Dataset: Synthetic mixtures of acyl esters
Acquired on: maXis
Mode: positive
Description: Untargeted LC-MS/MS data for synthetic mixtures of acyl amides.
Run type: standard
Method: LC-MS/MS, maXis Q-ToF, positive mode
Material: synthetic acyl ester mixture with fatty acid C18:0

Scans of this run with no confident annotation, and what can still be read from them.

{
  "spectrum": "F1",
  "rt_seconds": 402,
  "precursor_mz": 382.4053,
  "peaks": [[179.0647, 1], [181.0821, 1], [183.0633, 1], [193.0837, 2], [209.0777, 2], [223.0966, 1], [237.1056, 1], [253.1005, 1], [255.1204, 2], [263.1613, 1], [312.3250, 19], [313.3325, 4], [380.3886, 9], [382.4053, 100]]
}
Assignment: Ranked ion formulas (unconfirmed): C25H52NO+ (33% of fragment height). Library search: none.

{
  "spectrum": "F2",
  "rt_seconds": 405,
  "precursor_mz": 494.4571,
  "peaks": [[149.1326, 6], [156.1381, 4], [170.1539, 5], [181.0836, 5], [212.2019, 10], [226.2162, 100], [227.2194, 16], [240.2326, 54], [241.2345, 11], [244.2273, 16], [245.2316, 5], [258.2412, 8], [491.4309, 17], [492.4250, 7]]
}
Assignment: Tentative composition C31H60NO3+.
Fragment ions: 244.2273 C14H30NO2+; 240.2326 C15H30NO+; 226.2162 C14H28NO+; 170.1539 C10H20NO+; 156.1381 C9H18NO+; 149.1326 C11H17+

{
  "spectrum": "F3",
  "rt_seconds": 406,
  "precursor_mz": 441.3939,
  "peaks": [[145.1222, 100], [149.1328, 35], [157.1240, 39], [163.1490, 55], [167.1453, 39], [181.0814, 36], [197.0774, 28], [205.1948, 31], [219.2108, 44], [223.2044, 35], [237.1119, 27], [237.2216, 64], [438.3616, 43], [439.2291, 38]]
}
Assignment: Likely 3-heptadecanoyloxydecanoic acid, CCCCCCCCCCCCCCCCC(=O)OC(CCCCCCC)CC(=O)O or a close isomer (C27H52O4, [M+H]+).

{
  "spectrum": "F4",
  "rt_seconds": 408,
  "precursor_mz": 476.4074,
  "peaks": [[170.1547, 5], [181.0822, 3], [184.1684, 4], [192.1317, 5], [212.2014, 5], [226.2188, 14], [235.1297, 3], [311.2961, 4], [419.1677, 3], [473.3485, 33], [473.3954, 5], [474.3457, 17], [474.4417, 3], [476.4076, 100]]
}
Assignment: Ion formula C28H55NNaO3+; adduct and structure open. This ion alone may not settle the call.

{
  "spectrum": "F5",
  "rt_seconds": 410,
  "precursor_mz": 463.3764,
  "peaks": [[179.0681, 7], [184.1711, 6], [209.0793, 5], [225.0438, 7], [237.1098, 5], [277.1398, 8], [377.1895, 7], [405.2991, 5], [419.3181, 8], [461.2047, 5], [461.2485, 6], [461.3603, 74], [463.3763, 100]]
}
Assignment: Ion formula C27H52NaO4+; adduct and structure open. This ion alone may not settle the call.

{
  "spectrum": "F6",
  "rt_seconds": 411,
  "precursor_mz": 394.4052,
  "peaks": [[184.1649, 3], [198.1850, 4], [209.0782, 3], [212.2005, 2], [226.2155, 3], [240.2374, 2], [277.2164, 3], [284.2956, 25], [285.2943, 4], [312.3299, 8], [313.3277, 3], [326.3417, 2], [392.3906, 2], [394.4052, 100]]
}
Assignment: Tentative composition C26H52NO+.
Fragment ions: 394.4052 C26H52NO+ precursor; 326.3417 C21H44NO+; 284.2956 C18H38NO+; 226.2155 C14H28NO+; 212.2005 C13H26NO+; 198.1850 C12H24NO+
Chance of each structure for C26H51NO [M+H]+: N-octyloctadec-9-enamide, CCCCCCCCC=CCCCCCCCC(=O)NCCCCCCCC (11%); N-butyldocos-13-enamide, CCCCCCCCC=CCCCCCCCCCCCC(=O)NCCCC (4%); something else (85%)

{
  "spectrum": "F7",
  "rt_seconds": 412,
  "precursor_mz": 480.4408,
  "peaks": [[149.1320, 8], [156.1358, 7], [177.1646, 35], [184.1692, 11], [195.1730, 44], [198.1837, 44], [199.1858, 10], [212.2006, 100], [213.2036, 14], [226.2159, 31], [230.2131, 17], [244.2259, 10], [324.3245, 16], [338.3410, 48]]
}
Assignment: Tentative composition C30H58NO3+.
Fragment ions: 338.3410 C22H44NO+; 324.3245 C21H42NO+; 244.2259 C14H30NO2+; 226.2159 C14H28NO+; 212.2006 C13H26NO+; 184.1692 C11H22NO+; 177.1646 C13H21+; 149.1320 C11H17+

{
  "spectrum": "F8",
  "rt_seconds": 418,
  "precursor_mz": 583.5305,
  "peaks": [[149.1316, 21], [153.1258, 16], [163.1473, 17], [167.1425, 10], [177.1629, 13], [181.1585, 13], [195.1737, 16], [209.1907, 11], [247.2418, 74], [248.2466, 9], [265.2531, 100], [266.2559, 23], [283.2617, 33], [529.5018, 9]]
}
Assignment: [M+H]+ of C36H70O5; a weak lead is 12-(12-hydroxyoctadecanoyloxy)octadecanoic acid, CCCCCCC(O)CCCCCCCCCCC(=O)OC(CCCCCC)CCCCCCCCCCC(=O)O or something close to it.
Fragment ions: 283.2617 C18H35O2+; 265.2531 C18H33O+; 247.2418 C18H31+; 209.1907 C14H25O+; 195.1737 C13H23O+; 181.1585 C12H21O+; 177.1629 C13H21+; 167.1425 C11H19O+; 163.1473 C12H19+; 149.1316 C11H17+
Chance of each structure for C36H70O5 [M+H]+: 12-(12-hydroxyoctadecanoyloxy)octadecanoic acid, CCCCCCC(O)CCCCCCCCCCC(=O)OC(CCCCCC)CCCCCCCCCCC(=O)O (23%); 12-(7-hydroxyoctadecanoyloxy)octadecanoic acid, CCCCCCCCCCCC(O)CCCCCC(=O)OC(CCCCCC)CCCCCCCCCCC(=O)O (8%); 2-(12-hydroxyoctadecanoyloxy)octadecanoic acid, CCCCCCCCCCCCCCCCC(OC(=O)CCCCCCCCCCC(O)CCCCCC)C(=O)O (8%); 2-(18-hydroxyoctadecanoyloxy)octadecanoic acid, CCCCCCCCCCCCCCCCC(OC(=O)CCCCCCCCCCCCCCCCCO)C(=O)O (4%); something else (57%)
